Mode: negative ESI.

{"spectrumId": 1, "parentMz": 445.0778, "energy": 27.5, "mz_values": [59.014, 71.014, 85.030, 113.025, 197.060, 223.040, 241.050, 269.046, 270.049, 445.076], "intensity_values": [0.036, 0.043, 0.050, 0.066, 0.032, 0.034, 0.031, 1.000, 0.062, 0.144], "annotation": ["", "C3H3O2-", "C4H5O2-", "C5H5O3-", "", "", "", "C15H9O5-", "", "precursor"]}
-> Likely apigenin-7-O-glucuronide, O=C(O)C1OC(Oc2cc(O)c3c(=O)cc(-c4ccc(O)cc4)oc3c2)C(O)C(O)C1O or a close isomer (C21H18O11, [M-H]-). Likely class: Flavonoids. Estimated probability 0.81.
Chance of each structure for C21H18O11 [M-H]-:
5,7,2'-Trihydroxyflavone 7-glucuronide, O=C(O)C1OC(Oc2cc(O)c3c(=O)cc(-c4ccccc4O)oc3c2)C(O)C(O)C1O, p=20%
apigenin-7-O-glucuronide, O=C(O)C1OC(Oc2cc(O)c3c(=O)cc(-c4ccc(O)cc4)oc3c2)C(O)C(O)C1O, p=13%
O=C(O)C1OC(Oc2cc(O)c3c(=O)c(-c4ccc(O)cc4)coc3c2)C(O)C(O)C1O, p=3%
other, p=64%

{"spectrumId": 2, "parentMz": 447.0932, "energy": 27.5, "mz_values": [59.014, 65.003, 71.014, 75.009, 85.030, 95.014, 99.009, 111.009, 113.025, 124.017, 136.017, 136.988, 139.004, 152.012, 166.999, 173.061, 175.025, 225.056, 243.066, 253.051, 271.061, 272.065], "intensity_values": [0.084, 0.034, 0.067, 0.031, 0.128, 0.081, 0.046, 0.067, 0.193, 0.168, 0.038, 0.056, 0.115, 0.123, 0.049, 0.036, 0.032, 0.071, 0.453, 0.069, 1.000, 0.057], "annotation": ["C2H3O2-", "", "C3H3O2-", "", "C4H5O2-", "C5H3O2-", "C4H3O3-", "C5H3O3-", "C5H5O3-", "C6H4O3-•", "", "", "", "C7H4O4-•", "", "", "", "C14H9O3-", "C14H11O4-", "C15H9O4-", "C15H11O5-", ""]}
-> Tentatively Dihydrobaicalin, O=C1CC(c2ccccc2)Oc2cc(OC3OC(C(=O)O)C(O)C(O)C3O)c(O)c(O)c21 or a related isomer (C21H20O11, [M-H]-). Likely class: Flavonoids. Estimated probability 0.52.
Chance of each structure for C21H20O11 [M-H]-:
Dihydrobaicalin, O=C1CC(c2ccccc2)Oc2cc(OC3OC(C(=O)O)C(O)C(O)C3O)c(O)c(O)c21, p=20%
O=C1CC(c2ccccc2)Oc2c(O)c(OC3OC(C(=O)O)C(O)C(O)C3O)cc(O)c21, p=9%
other, p=71%

{"spectrumId": 3, "parentMz": 445.0780, "energy": 27.5, "mz_values": [59.014, 71.014, 85.030, 95.014, 113.025, 223.040, 241.051, 269.046, 270.049], "intensity_values": [0.048, 0.036, 0.079, 0.033, 0.126, 0.041, 0.038, 1.000, 0.073], "annotation": ["C2H3O2-", "", "C4H5O2-", "", "C5H5O3-", "", "", "C15H9O5-", ""]}
-> Likely apigenin-7-O-glucuronide, O=C(O)C1OC(Oc2cc(O)c3c(=O)cc(-c4ccc(O)cc4)oc3c2)C(O)C(O)C1O or a close isomer (C21H18O11, [M-H]-). Estimated probability 0.81.
Chance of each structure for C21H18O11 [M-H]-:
5,7,2'-Trihydroxyflavone 7-glucuronide, O=C(O)C1OC(Oc2cc(O)c3c(=O)cc(-c4ccccc4O)oc3c2)C(O)C(O)C1O, p=20%
apigenin-7-O-glucuronide, O=C(O)C1OC(Oc2cc(O)c3c(=O)cc(-c4ccc(O)cc4)oc3c2)C(O)C(O)C1O, p=13%
O=C(O)C1OC(Oc2cc(O)c3c(=O)c(-c4ccc(O)cc4)coc3c2)C(O)C(O)C1O, p=3%
other, p=64%

{"spectrumId": 4, "parentMz": 445.0782, "energy": 27.5, "mz_values": [59.014, 71.014, 85.030, 95.014, 99.009, 113.025, 117.035, 175.025, 209.118, 269.046, 270.049], "intensity_values": [0.106, 0.070, 0.130, 0.038, 0.047, 0.231, 0.063, 0.045, 0.231, 1.000, 0.078], "annotation": ["C2H3O2-", "C3H3O2-", "C4H5O2-", "", "C4H3O3-", "C5H5O3-", "C8H5O-", "C6H7O6-", "", "C15H9O5-", ""]}
-> Likely apigenin-7-O-glucuronide, O=C(O)C1OC(Oc2cc(O)c3c(=O)cc(-c4ccc(O)cc4)oc3c2)C(O)C(O)C1O or a close isomer (C21H18O11, [M-H]-). Likely class: Flavonoids. Estimated probability 0.80.
Chance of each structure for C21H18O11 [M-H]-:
5,7,2'-Trihydroxyflavone 7-glucuronide, O=C(O)C1OC(Oc2cc(O)c3c(=O)cc(-c4ccccc4O)oc3c2)C(O)C(O)C1O, p=20%
apigenin-7-O-glucuronide, O=C(O)C1OC(Oc2cc(O)c3c(=O)cc(-c4ccc(O)cc4)oc3c2)C(O)C(O)C1O, p=13%
O=C(O)C1OC(Oc2cc(O)c3c(=O)c(-c4ccc(O)cc4)coc3c2)C(O)C(O)C1O, p=3%
other, p=64%

{"spectrumId": 5, "parentMz": 447.0934, "energy": 27.5, "mz_values": [59.014, 65.003, 71.014, 75.009, 85.030, 95.014, 99.009, 111.009, 113.025, 124.017, 136.017, 136.988, 139.004, 152.012, 166.999, 173.061, 175.025, 225.056, 243.066, 253.051, 271.061, 272.064], "intensity_values": [0.079, 0.039, 0.067, 0.035, 0.132, 0.071, 0.048, 0.069, 0.187, 0.182, 0.038, 0.060, 0.112, 0.121, 0.044, 0.040, 0.035, 0.086, 0.433, 0.058, 1.000, 0.056], "annotation": ["C2H3O2-", "", "C3H3O2-", "", "C4H5O2-", "C5H3O2-", "C4H3O3-", "C5H3O3-", "C5H5O3-", "C6H4O3-•", "", "", "", "C7H4O4-•", "", "C11H9O2-", "", "C14H9O3-", "C14H11O4-", "C15H9O4-", "C15H11O5-", ""]}
-> Tentatively Dihydrobaicalin, O=C1CC(c2ccccc2)Oc2cc(OC3OC(C(=O)O)C(O)C(O)C3O)c(O)c(O)c21 or a related isomer (C21H20O11, [M-H]-). Estimated probability 0.52.
Chance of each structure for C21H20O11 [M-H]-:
Dihydrobaicalin, O=C1CC(c2ccccc2)Oc2cc(OC3OC(C(=O)O)C(O)C(O)C3O)c(O)c(O)c21, p=20%
O=C1CC(c2ccccc2)Oc2c(O)c(OC3OC(C(=O)O)C(O)C(O)C3O)cc(O)c21, p=9%
other, p=71%

{"spectrumId": 6, "parentMz": 446.2764, "energy": 27.5, "mz_values": [59.014, 61.988, 69.035, 91.040, 92.006, 95.952, 96.960, 97.030, 99.926, 107.014, 125.024, 134.048, 135.009, 151.004, 152.012, 211.133, 229.145, 242.058, 292.270, 311.223, 329.233, 330.237, 400.021], "intensity_values": [0.099, 0.080, 0.117, 0.198, 0.033, 0.031, 0.504, 0.055, 0.040, 0.120, 0.082, 0.060, 0.075, 0.085, 0.043, 0.174, 0.112, 0.086, 0.036, 0.124, 1.000, 0.076, 0.031], "annotation": ["C2H3O2-", "", "C4H5O-", "C3H7O3-", "", "", "", "C5H5O2-", "", "", "C6H5O3-", "", "", "", "", "", "C12H21O4-", "", "", "C18H31O4-", "C18H33O5-", "", ""]}
-> Ion formula probably C22H40NO8-. Estimated probability 0.51.

{"spectrumId": 7, "parentMz": 445.0778, "energy": 27.5, "mz_values": [59.014, 71.014, 85.030, 99.009, 113.025, 169.066, 197.061, 223.040, 241.051, 269.046, 270.049], "intensity_values": [0.044, 0.034, 0.077, 0.033, 0.108, 0.035, 0.037, 0.040, 0.041, 1.000, 0.087], "annotation": ["C2H3O2-", "", "C4H5O2-", "", "C5H5O3-", "", "", "", "C14H9O4-", "C15H9O5-", ""]}
-> Likely apigenin-7-O-glucuronide, O=C(O)C1OC(Oc2cc(O)c3c(=O)cc(-c4ccc(O)cc4)oc3c2)C(O)C(O)C1O or a close isomer (C21H18O11, [M-H]-). Estimated probability 0.81.
Chance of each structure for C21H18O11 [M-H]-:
5,7,2'-Trihydroxyflavone 7-glucuronide, O=C(O)C1OC(Oc2cc(O)c3c(=O)cc(-c4ccccc4O)oc3c2)C(O)C(O)C1O, p=20%
apigenin-7-O-glucuronide, O=C(O)C1OC(Oc2cc(O)c3c(=O)cc(-c4ccc(O)cc4)oc3c2)C(O)C(O)C1O, p=13%
O=C(O)C1OC(Oc2cc(O)c3c(=O)c(-c4ccc(O)cc4)coc3c2)C(O)C(O)C1O, p=3%
other, p=64%

{"spectrumId": 8, "parentMz": 445.0781, "energy": 27.5, "mz_values": [59.014, 65.003, 71.014, 85.030, 89.025, 94.030, 95.014, 96.993, 101.024, 109.029, 113.024, 115.040, 119.035, 123.045, 136.988, 151.003, 152.011, 153.019, 164.983, 166.027, 167.035, 181.051, 194.022, 209.046, 241.051, 269.045, 270.049, 295.103], "intensity_values": [0.455, 0.303, 0.209, 0.108, 0.132, 0.090, 0.052, 0.060, 0.113, 0.064, 0.134, 0.093, 0.064, 0.116, 0.192, 0.054, 0.046, 0.092, 0.475, 0.066, 0.316, 0.067, 0.051, 0.242, 0.054, 1.000, 0.060, 0.317], "annotation": ["C2H3O2-", "C4HO-", "C3H3O2-", "C4H5O2-", "C3H5O3-", "", "C5H3O2-", "C4HO3-", "C4H5O3-", "C6H5O2-", "C5H5O3-", "C5H7O3-", "C4H7O4-", "C7H7O2-", "", "", "", "C7H5O4-", "", "", "C8H7O4-", "C9H9O4-", "", "C10H9O5-", "C14H9O4-", "C15H9O5-", "", ""]}
-> Likely baicalin, O=C(O)C1OC(Oc2cc3oc(-c4ccccc4)cc(=O)c3c(O)c2O)C(O)C(O)C1O or a close isomer (C21H18O11, [M-H]-). Estimated probability 0.80.
Chance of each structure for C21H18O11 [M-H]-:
baicalin, O=C(O)C1OC(Oc2cc3oc(-c4ccccc4)cc(=O)c3c(O)c2O)C(O)C(O)C1O, p=44%
Norwogonin 7-glucuronide, O=C(O)C1OC(Oc2cc(O)c3c(=O)cc(-c4ccccc4)oc3c2O)C(O)C(O)C1O, p=6%
O=CC(O)C(O)C(O)C(O)C(=O)Oc1cc2oc(-c3ccccc3)cc(=O)c2c(O)c1O, p=5%
other, p=45%

{"spectrumId": 9, "parentMz": 447.1148, "energy": 27.5, "mz_values": [59.014, 71.014, 85.030, 101.025, 108.022, 109.030, 152.012, 153.018, 163.040, 447.114], "intensity_values": [0.039, 0.049, 0.032, 0.038, 0.499, 0.165, 1.000, 0.038, 0.031, 0.993], "annotation": ["", "C3H3O2-", "", "", "C6H4O2-•", "C6H5O2-", "C7H4O4-•", "", "", "precursor"]}
-> Tentatively O=C(O)c1cc(OC2OC(CO)C(O)C(O)C2OC2OCC(O)(CO)C2O)ccc1O or a related isomer (C18H24O13, [M-H]-). Likely class: Organooxygen compounds. Estimated probability 0.64.
Chance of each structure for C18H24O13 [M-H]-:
O=C(O)c1cc(OC2OC(CO)C(O)C(O)C2OC2OCC(O)(CO)C2O)ccc1O, p=64%
other, p=36%

{"spectrumId": 10, "parentMz": 445.0778, "energy": 27.5, "mz_values": [59.014, 71.014, 85.030, 113.025, 169.066, 197.061, 223.040, 241.051, 251.035, 269.046, 270.049], "intensity_values": [0.051, 0.040, 0.087, 0.128, 0.035, 0.031, 0.036, 0.035, 0.031, 1.000, 0.087], "annotation": ["C2H3O2-", "C3H3O2-", "C4H5O2-", "C5H5O3-", "", "", "", "", "", "C15H9O5-", ""]}
-> Likely apigenin-7-O-glucuronide, O=C(O)C1OC(Oc2cc(O)c3c(=O)cc(-c4ccc(O)cc4)oc3c2)C(O)C(O)C1O or a close isomer (C21H18O11, [M-H]-). Likely class: Flavonoids. Estimated probability 0.81.
Chance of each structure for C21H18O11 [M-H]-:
5,7,2'-Trihydroxyflavone 7-glucuronide, O=C(O)C1OC(Oc2cc(O)c3c(=O)cc(-c4ccccc4O)oc3c2)C(O)C(O)C1O, p=20%
apigenin-7-O-glucuronide, O=C(O)C1OC(Oc2cc(O)c3c(=O)cc(-c4ccc(O)cc4)oc3c2)C(O)C(O)C1O, p=13%
O=C(O)C1OC(Oc2cc(O)c3c(=O)c(-c4ccc(O)cc4)coc3c2)C(O)C(O)C1O, p=3%
other, p=64%

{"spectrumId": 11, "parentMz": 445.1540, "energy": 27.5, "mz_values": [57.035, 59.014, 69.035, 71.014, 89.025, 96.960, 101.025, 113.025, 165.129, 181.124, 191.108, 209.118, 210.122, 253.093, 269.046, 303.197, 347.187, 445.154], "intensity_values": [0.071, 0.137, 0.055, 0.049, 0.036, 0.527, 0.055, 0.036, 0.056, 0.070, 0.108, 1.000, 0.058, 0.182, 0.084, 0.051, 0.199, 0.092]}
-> Ranked ion formulas (unconfirmed): C20H29O9S- 0.87. Top candidate: [M-H]- of C20H30O9S. If C20H29O9S-: fragment formulas: 347.187 C20H27O5-, 303.197 C19H27O3-, 253.093 C9H17O8-, 209.118 C12H17O3-, 191.108 C12H15O2-, 181.124 C11H17O2-, 165.129 C11H17O-, 101.025 C4H5O3-, 96.960 HO4S-, 71.014 C3H3O2-, 69.035 C4H5O-, 59.014 C2H3O2-, 57.035 C3H5O-.

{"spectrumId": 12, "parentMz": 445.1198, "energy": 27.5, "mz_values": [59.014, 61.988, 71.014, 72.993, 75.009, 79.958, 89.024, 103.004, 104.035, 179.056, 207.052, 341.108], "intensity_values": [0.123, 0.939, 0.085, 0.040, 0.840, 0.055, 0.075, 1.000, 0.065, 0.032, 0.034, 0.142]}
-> Small ions: 104.035 C3H6NO3-, 103.004 C3H3O4-, 89.024 C3H5O3-, 75.009 C2H3O3-, 71.014 C3H3O2-, 59.014 C2H3O2-.

{"spectrumId": 13, "parentMz": 445.0778, "energy": 27.5, "mz_values": [85.030, 113.025, 171.045, 197.061, 225.055, 269.046, 270.049], "intensity_values": [0.039, 0.054, 0.043, 0.084, 0.046, 1.000, 0.071], "annotation": ["", "C5H5O3-", "C11H7O2-", "C13H9O2-", "C14H9O3-", "C15H9O5-", ""]}
-> Likely apigenin-7-O-glucuronide, O=C(O)C1OC(Oc2cc(O)c3c(=O)cc(-c4ccc(O)cc4)oc3c2)C(O)C(O)C1O or a close isomer (C21H18O11, [M-H]-). Estimated probability 0.81.
Chance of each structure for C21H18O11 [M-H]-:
5,7,2'-Trihydroxyflavone 7-glucuronide, O=C(O)C1OC(Oc2cc(O)c3c(=O)cc(-c4ccccc4O)oc3c2)C(O)C(O)C1O, p=20%
apigenin-7-O-glucuronide, O=C(O)C1OC(Oc2cc(O)c3c(=O)cc(-c4ccc(O)cc4)oc3c2)C(O)C(O)C1O, p=13%
O=C(O)C1OC(Oc2cc(O)c3c(=O)c(-c4ccc(O)cc4)coc3c2)C(O)C(O)C1O, p=3%
other, p=64%

{"spectrumId": 14, "parentMz": 445.0780, "energy": 27.5, "mz_values": [59.014, 71.014, 85.030, 95.014, 113.025, 223.040, 241.051, 269.046, 270.049], "intensity_values": [0.048, 0.036, 0.079, 0.033, 0.126, 0.041, 0.038, 1.000, 0.073], "annotation": ["C2H3O2-", "", "C4H5O2-", "", "C5H5O3-", "", "", "C15H9O5-", ""]}
-> Likely apigenin-7-O-glucuronide, O=C(O)C1OC(Oc2cc(O)c3c(=O)cc(-c4ccc(O)cc4)oc3c2)C(O)C(O)C1O or a close isomer (C21H18O11, [M-H]-). Estimated probability 0.81.
Chance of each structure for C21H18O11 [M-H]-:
5,7,2'-Trihydroxyflavone 7-glucuronide, O=C(O)C1OC(Oc2cc(O)c3c(=O)cc(-c4ccccc4O)oc3c2)C(O)C(O)C1O, p=20%
apigenin-7-O-glucuronide, O=C(O)C1OC(Oc2cc(O)c3c(=O)cc(-c4ccc(O)cc4)oc3c2)C(O)C(O)C1O, p=13%
O=C(O)C1OC(Oc2cc(O)c3c(=O)c(-c4ccc(O)cc4)coc3c2)C(O)C(O)C1O, p=3%
other, p=64%

{"spectrumId": 15, "parentMz": 445.0777, "energy": 27.5, "mz_values": [85.029, 113.025, 171.045, 197.061, 225.056, 269.046, 270.049, 445.078], "intensity_values": [0.031, 0.046, 0.050, 0.084, 0.044, 1.000, 0.080, 0.062], "annotation": ["", "C5H5O3-", "C11H7O2-", "C13H9O2-", "C14H9O3-", "C15H9O5-", "", "precursor"]}
-> Likely apigenin-7-O-glucuronide, O=C(O)C1OC(Oc2cc(O)c3c(=O)cc(-c4ccc(O)cc4)oc3c2)C(O)C(O)C1O or a close isomer (C21H18O11, [M-H]-). Estimated probability 0.80.
Chance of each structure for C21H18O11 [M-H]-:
5,7,2'-Trihydroxyflavone 7-glucuronide, O=C(O)C1OC(Oc2cc(O)c3c(=O)cc(-c4ccccc4O)oc3c2)C(O)C(O)C1O, p=20%
apigenin-7-O-glucuronide, O=C(O)C1OC(Oc2cc(O)c3c(=O)cc(-c4ccc(O)cc4)oc3c2)C(O)C(O)C1O, p=13%
O=C(O)C1OC(Oc2cc(O)c3c(=O)c(-c4ccc(O)cc4)coc3c2)C(O)C(O)C1O, p=3%
other, p=64%

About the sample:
Species named by the depositors: Scutellaria barbata
Mass spectrometer: Q Exactive
Project: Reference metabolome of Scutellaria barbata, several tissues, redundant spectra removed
